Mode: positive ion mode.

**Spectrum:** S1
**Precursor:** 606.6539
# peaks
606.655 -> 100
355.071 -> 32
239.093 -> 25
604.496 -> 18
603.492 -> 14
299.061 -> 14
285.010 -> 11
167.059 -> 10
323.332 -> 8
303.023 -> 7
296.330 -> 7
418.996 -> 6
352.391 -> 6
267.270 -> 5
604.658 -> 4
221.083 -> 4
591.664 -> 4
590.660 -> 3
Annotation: Likely siloxane background ion. (p = 0.95). Observed at 602 s.

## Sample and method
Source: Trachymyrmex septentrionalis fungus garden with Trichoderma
Mass spectrometer: impact
Treatment: Trichoderma sp. JKS1921
Extract: dichloromethane-methanol 2:1
Material: fungus garden
Dataset: Trachymyrmex septentrionalis fungus garden colonized with Trichoderma sp JKS1879 JKS1921 and JKS1884
